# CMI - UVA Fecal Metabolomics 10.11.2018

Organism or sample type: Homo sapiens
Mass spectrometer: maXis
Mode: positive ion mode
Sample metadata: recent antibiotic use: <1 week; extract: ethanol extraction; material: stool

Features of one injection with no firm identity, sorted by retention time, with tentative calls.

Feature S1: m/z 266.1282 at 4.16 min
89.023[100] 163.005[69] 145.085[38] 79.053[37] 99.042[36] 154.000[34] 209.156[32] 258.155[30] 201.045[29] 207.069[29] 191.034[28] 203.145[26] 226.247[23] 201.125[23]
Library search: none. Formula: undetermined.

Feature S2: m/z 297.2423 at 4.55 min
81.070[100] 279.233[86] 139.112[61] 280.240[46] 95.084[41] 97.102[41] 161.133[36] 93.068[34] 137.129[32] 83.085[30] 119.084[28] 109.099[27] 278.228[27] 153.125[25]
The ion is C18H33O3+. Much of the strong signal is not assigned to this ion.

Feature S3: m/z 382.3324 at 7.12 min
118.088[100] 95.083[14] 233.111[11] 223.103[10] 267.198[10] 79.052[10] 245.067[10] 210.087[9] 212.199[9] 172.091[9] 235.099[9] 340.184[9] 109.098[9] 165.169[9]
Best ion formula, uncertain: C23H44NO3+. Much of the strong signal is not assigned to this ion.

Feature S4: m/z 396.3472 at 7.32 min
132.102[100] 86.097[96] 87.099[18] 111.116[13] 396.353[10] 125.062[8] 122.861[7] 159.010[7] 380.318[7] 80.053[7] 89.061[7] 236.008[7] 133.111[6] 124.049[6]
Probably FA 18:1 amide of leucine, C24H45NO3, as [M+H]+. Estimated probability 0.74.
Fragment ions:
  m/z 86.097 C5H12N+
  m/z 111.116 C8H15+
  m/z 132.102 C6H14NO2+

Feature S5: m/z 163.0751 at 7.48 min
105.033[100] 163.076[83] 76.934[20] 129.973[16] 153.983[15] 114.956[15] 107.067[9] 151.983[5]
C10H11O2+; most likely C10H10O2 as [M+H]+. No structure assigned. A better scan would help confirm this. Estimated probability 0.89.
Fragment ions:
  m/z 105.033 C7H5O+ (C3H6O lost)
  m/z 163.076 precursor
Candidates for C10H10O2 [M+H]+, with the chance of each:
  Benzoylacetone, CC(=O)CC(=O)c1ccccc1: 0.30
  Allyl benzoate, C=CCOC(=O)c1ccccc1: 0.10
  [6-(2-methoxyethenyl)cyclohexa-2,4-dien-1-ylidene]methanone, COC=CC1C=CC=CC1=C=O: 0.07
  something else: 0.53

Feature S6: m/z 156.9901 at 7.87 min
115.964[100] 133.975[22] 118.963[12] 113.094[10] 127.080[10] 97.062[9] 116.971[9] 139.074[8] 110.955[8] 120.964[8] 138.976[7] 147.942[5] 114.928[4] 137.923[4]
Reads as inorganic or metal-containing ion. A better scan would help confirm this. Estimated probability 0.64.

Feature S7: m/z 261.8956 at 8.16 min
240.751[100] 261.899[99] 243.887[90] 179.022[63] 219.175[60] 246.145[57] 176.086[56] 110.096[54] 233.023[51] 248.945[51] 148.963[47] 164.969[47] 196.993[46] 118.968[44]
Reads as inorganic or metal-containing ion. Estimated probability 0.65.

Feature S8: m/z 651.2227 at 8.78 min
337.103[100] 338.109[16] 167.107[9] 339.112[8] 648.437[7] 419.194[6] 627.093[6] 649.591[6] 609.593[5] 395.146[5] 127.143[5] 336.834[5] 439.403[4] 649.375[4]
Best ion formula, uncertain: C36H36NaO10+. A better scan would help confirm this.

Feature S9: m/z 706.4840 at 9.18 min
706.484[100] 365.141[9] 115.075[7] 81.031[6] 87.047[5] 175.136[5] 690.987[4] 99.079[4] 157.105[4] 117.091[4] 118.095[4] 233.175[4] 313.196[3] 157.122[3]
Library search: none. Formula: undetermined. Fragments with one fitting formula: 157.122 C9H17O2+, 117.091 C6H13O2+.

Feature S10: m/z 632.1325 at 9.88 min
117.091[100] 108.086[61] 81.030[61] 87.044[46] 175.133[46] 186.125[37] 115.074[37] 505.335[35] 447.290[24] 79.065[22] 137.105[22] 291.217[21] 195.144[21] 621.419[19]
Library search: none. Formula: undetermined. Fragments with one fitting formula: 117.091 C6H13O2+, 87.044 C4H7O2+.
